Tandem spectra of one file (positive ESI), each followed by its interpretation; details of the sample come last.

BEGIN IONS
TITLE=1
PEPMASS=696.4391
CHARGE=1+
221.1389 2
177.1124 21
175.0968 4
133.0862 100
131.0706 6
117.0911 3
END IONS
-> [M+NH4]+ of C30H62O16; best candidate, uncertain: HO-PEG15-OH, OCCOCCOCCOCCOCCOCCOCCOCCOCCOCCOCCOCCOCCOCCOCCO. Estimated probability 0.61. Elutes at 157 s.
Candidates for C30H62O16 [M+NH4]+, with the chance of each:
  HO-PEG15-OH, OCCOCCOCCOCCOCCOCCOCCOCCOCCOCCOCCOCCOCCOCCOCCO (61%)
  not listed (39%)

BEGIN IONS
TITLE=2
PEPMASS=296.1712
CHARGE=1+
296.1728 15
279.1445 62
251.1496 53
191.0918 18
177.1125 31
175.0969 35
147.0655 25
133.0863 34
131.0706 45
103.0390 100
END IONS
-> [M+NH4]+ of C12H22O7; best candidate, uncertain: 1,4,7,10,13,16-hexaoxacyclooctadecan-2-one, O=C1COCCOCCOCCOCCOCCO1. Estimated probability 0.52. Elutes at 168 s.
Candidates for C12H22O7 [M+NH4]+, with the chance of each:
  1,4,7,10,13,16-hexaoxacyclooctadecan-2-one, O=C1COCCOCCOCCOCCOCCO1 (52%)
  2-(1,4,7,10,13-pentaoxacyclopentadec-2-yl)acetic acid, O=C(O)CC1COCCOCCOCCOCCO1 (6%)
  not listed (42%)

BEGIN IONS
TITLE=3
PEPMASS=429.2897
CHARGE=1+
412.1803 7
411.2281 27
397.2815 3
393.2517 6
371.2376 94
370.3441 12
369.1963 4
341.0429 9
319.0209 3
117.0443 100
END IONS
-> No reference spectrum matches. Tentative formulas, best first: C29H37N2O+ (score 0.11, explains 37%). Small ions: 117.0443 C7H5N2+. Elutes at 244 s.

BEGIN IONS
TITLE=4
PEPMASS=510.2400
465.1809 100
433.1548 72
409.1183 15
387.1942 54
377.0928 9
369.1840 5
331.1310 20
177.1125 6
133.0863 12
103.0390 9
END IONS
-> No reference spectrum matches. Tentative formulas, best first: C31H32N3O4+ (score 0.21, explains 90%). Small ions: 133.0863 C6H13O3+, 103.0390 C4H7O3+. Elutes at 268 s.

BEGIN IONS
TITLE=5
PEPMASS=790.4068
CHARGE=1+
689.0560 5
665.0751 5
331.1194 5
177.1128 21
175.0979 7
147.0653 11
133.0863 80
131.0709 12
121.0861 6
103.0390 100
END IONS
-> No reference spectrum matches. No confident formula. Small ions: 133.0863 C6H13O3+, 131.0709 C6H11O3+, 121.0861 C5H13O3+, 103.0390 C4H7O3+. Possible markers: 133.0863 (polyethylene glycol unit). Elutes at 277 s.

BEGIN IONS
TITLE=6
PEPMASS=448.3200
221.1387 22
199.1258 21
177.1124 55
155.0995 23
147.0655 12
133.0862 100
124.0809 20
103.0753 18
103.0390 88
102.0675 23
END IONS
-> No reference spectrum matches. No confident formula. Small ions: 147.0655 C6H11O4+, 133.0862 C6H13O3+, 103.0753 C5H11O2+, 103.0390 C4H7O3+. Possible markers: 133.0862 (polyethylene glycol unit). Elutes at 299 s.

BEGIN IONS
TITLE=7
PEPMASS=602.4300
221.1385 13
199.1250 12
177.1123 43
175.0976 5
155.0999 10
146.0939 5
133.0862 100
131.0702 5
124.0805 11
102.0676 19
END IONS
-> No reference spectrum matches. No confident formula. Small ions: 133.0862 C6H13O3+, 131.0702 C6H11O3+. Possible markers: 133.0862 (polyethylene glycol unit). Elutes at 391 s.

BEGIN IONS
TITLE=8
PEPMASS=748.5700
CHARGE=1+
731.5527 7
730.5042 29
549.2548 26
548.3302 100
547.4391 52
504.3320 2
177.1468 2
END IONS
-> Ion formula probably C37H80NO13+. What was isolated is the M+2 isotope of that ion. Elutes at 429 s.

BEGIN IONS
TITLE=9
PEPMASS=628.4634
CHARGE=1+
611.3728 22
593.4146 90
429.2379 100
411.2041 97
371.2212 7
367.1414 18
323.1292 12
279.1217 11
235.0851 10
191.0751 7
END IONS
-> Ion formula C31H66NO11+; adduct and structure open. A better scan would help confirm this. Some main peaks are unassigned, so the spectrum may be mixed. Elutes at 436 s.

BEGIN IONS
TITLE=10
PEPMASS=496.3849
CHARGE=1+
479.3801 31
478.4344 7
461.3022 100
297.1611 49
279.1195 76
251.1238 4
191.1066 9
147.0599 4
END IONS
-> Ion formula C25H54NO8+; adduct and structure open. A better scan would help confirm this. Some main peaks are unassigned, so the spectrum may be mixed. Elutes at 456 s.

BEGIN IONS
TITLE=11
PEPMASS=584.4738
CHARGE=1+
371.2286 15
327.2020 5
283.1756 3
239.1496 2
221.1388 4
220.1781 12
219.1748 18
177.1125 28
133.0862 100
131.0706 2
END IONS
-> C30H66NO9+; most likely C30H62O9 as [M+NH4]+. No structure assigned. Estimated probability 0.83. Elutes at 485 s.
Candidates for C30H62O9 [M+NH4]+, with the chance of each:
  CCCCCCCCCCCCCCOCCOCCOCCOCCOCCOCCOCCOCCO (50%)
  not listed (50%)

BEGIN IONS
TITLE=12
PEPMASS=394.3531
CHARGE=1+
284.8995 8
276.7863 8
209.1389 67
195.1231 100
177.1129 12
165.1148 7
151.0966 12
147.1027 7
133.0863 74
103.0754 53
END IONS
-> C21H48NO5+; most likely C21H44O5 as [M+NH4]+. No structure assigned. Estimated probability 0.80. Elutes at 486 s.
Candidates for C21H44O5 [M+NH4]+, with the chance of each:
  2-[2-[2-(2-tridecoxyethoxy)ethoxy]ethoxy]ethanol, CCCCCCCCCCCCCOCCOCCOCCOCCO (44%)
  1-[2-[2-[2-(2-methoxyethoxy)ethoxy]ethoxy]ethoxy]dodecane, CCCCCCCCCCCCOCCOCCOCCOCCOC (3%)
  not listed (53%)

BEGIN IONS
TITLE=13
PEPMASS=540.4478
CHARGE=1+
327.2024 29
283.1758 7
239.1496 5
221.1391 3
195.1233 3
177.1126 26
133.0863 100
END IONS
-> [M+NH4]+ of C28H58O8; a weak lead is CCCCCCCCCCCCCCOCCOCCOCCOCCOCCOCCOCCO or something close to it. Estimated probability 0.51. Elutes at 493 s.
Candidates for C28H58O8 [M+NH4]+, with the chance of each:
  CCCCCCCCCCCCCCOCCOCCOCCOCCOCCOCCOCCO (51%)
  CCCCCCCCCCCCC(C)OCCOCCOCCOCCOCCOCCOCCO (in silico) (3%)
  not listed (46%)

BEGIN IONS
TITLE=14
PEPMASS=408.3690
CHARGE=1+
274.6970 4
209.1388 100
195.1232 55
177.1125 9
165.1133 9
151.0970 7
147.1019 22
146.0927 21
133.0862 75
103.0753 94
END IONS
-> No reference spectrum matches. No confident formula. Small ions: 151.0970 C6H15O4+, 147.1019 C7H15O3+, 146.0927 C5H12N3O2+, 133.0862 C6H13O3+, 103.0753 C5H11O2+. Possible markers: 133.0862 (polyethylene glycol unit). Elutes at 529 s.

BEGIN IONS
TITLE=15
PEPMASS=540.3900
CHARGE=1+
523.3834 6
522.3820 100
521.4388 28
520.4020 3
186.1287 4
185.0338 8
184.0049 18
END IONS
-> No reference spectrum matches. Tentative formulas, best first: C30H54NO7+ (score 0.91, explains 40%). Top candidate: [M+H]+ of C30H53NO7. Elutes at 599 s.

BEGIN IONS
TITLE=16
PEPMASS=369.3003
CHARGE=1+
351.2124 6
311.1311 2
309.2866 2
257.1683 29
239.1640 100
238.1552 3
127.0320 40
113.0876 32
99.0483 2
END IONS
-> Ion formula C22H41O4+; adduct and structure open. Some main peaks are unassigned, so the spectrum may be mixed. Elutes at 702 s.

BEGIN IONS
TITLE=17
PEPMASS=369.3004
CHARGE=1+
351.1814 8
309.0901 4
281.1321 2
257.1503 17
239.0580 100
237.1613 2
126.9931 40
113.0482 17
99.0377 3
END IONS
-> Ion formula probably C22H41O4+. Some main peaks are unassigned, so the spectrum may be mixed. Elutes at 724 s.

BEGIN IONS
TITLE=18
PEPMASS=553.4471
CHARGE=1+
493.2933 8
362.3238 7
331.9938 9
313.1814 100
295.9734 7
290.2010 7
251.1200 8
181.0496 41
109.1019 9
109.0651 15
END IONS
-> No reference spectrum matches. No confident formula. Small ions: 109.1019 C8H13+, 109.0651 C7H9O+. Elutes at 1032 s.

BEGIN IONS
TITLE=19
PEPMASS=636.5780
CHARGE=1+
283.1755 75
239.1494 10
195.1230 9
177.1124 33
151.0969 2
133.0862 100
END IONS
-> Ion formula probably C36H78NO7+. Estimated probability 0.58. Elutes at 1046 s.
Candidates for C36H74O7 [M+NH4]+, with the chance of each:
  CCCCCCCCCCCCCCCCCCCCCCCCOCCOCCOCCOCCOCCOCCO (in silico) (15%)
  not listed (85%)

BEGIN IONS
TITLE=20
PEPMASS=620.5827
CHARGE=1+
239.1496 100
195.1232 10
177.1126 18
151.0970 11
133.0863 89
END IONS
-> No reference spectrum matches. No confident formula. Small ions: 151.0970 C6H15O4+, 133.0863 C6H13O3+. Possible markers: 133.0863 (polyethylene glycol unit). Elutes at 1216 s.

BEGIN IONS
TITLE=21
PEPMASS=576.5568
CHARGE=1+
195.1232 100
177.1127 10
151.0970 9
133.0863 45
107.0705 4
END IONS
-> C34H74NO5+; most likely C34H70O5 as [M+NH4]+. No structure assigned. Estimated probability 0.80. Elutes at 1269 s.
Candidates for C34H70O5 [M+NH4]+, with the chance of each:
  CCCCCCCCCCCCCCCCCCCCCCCCCCOCCOCCOCCOCCO (in silico) (15%)
  CCCCCCCCCCCCCOCCOCCOCCOCCOCCCCCCCCCCCCC (5%)
  not listed (80%)

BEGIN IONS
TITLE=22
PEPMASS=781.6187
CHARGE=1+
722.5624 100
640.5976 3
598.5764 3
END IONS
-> C43H87N2NaO6P+; most likely C43H87N2O6P as [M+Na]+. No structure assigned. A better scan would help confirm this. Estimated probability 0.90. Elutes at 1318 s.

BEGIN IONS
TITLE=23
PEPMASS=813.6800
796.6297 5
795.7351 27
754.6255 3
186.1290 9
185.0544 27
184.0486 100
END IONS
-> Ion formula probably C47H92N2O6P+. What was isolated is the M+2 isotope of that ion. Elutes at 1325 s.

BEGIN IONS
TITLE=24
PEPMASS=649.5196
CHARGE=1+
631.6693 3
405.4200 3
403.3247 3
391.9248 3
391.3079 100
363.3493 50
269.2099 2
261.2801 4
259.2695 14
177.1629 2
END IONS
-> Ion formula probably C41H70NaO4+. Another ion of the same compound would help confirm this. Elutes at 1378 s.

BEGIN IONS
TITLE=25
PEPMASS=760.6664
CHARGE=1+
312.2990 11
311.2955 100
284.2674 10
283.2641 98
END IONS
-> Likely CCCCCCCCCCCCCCCCCC(=O)OCCOCCOCCOCCOCCOC(=O)CCCCCCCCCCCCCCC or a close isomer (C44H86O8, [M+NH4]+). Estimated probability 0.78. Elutes at 1405 s.
Candidates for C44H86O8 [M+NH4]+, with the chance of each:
  CCCCCCCCCCCCCCCCCC(=O)OCCOCCOCCOCCOCCOC(=O)CCCCCCCCCCCCCCC (78%)
  not listed (22%)

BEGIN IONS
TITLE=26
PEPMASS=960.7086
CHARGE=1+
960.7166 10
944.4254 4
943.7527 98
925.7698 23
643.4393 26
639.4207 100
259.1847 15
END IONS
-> Ion formula probably C63H94NO6+. A better scan would help confirm this. Some main peaks are unassigned, so the spectrum may be mixed. Elutes at 1569 s.

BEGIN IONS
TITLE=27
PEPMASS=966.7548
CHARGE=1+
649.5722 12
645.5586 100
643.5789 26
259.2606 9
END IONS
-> Ion formula probably C63H100NO6+. Elutes at 1660 s.

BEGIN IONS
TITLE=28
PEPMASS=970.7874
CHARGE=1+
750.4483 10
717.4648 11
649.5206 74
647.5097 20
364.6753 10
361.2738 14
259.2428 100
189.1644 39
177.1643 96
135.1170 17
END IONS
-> C63H104NO6+; most likely C63H100O6 as [M+NH4]+. No structure assigned. Estimated probability 0.88. Elutes at 1723 s.

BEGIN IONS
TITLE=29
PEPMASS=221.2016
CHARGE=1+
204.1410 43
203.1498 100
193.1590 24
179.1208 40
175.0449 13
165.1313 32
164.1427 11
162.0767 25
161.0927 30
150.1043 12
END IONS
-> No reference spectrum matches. No confident formula. Elutes at 1787 s.

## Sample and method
Acquired on: LTQ Velos ETD
This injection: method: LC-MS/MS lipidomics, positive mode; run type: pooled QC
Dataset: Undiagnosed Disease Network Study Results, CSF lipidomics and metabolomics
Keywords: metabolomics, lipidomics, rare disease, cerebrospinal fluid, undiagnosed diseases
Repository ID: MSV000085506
